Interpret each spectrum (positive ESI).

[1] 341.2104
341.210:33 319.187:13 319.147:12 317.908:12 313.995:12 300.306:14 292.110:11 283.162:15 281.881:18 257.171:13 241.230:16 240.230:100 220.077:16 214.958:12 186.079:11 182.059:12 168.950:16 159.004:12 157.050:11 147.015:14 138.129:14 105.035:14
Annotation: Neutral losses: C8H13NO5 to 138.129. By mass alone: 138.129 C9H16N+. tR 421 s.

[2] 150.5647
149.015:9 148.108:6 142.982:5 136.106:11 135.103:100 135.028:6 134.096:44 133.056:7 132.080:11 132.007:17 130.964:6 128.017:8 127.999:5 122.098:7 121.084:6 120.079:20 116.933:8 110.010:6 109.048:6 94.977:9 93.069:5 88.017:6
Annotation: No confident match or formula. tR 147 s.

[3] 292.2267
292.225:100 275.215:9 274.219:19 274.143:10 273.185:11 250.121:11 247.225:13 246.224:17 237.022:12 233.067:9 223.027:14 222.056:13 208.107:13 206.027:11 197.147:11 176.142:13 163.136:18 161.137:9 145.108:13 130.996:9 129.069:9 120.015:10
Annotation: Best ion formula, uncertain: C18H30NO2+. This scan alone may not settle the call. tR 327 s.

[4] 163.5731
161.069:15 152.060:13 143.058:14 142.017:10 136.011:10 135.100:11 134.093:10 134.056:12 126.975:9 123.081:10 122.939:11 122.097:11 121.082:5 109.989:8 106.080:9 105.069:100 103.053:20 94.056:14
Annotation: Not annotated. tR 201 s.

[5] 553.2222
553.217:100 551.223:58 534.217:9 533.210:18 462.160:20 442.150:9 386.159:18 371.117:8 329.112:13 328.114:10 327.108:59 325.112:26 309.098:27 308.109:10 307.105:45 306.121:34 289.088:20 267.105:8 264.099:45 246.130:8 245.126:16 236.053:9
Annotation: Neutral losses: HF to 533.210, C3H9NO2 to 462.160. tR 226 s.

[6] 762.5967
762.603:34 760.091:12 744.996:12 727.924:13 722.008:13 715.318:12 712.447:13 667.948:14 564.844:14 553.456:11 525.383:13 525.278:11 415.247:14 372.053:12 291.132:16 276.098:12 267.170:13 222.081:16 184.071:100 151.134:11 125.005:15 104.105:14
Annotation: Best ion formula, uncertain: C42H85NO8P+. This scan alone may not settle the call. tR 638 s.

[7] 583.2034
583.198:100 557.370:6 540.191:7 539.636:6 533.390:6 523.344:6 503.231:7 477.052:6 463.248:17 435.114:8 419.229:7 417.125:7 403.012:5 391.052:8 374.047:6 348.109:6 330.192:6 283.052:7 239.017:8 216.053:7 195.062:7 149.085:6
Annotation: Neutral losses: HNCO to 540.191, HPO3 to 503.231. tR 204 s.

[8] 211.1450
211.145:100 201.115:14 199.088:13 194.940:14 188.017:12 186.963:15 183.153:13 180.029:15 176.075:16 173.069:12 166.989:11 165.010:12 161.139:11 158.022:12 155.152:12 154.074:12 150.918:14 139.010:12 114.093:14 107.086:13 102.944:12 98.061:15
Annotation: Best ion formula, uncertain: C11H19N2O2+. Some main peaks are unassigned, so the spectrum may be mixed. tR 408 s.

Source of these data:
Source given for the study: mixed oral bacterial isolates
Acquired on: maXis
Material: biofilm extract
Study: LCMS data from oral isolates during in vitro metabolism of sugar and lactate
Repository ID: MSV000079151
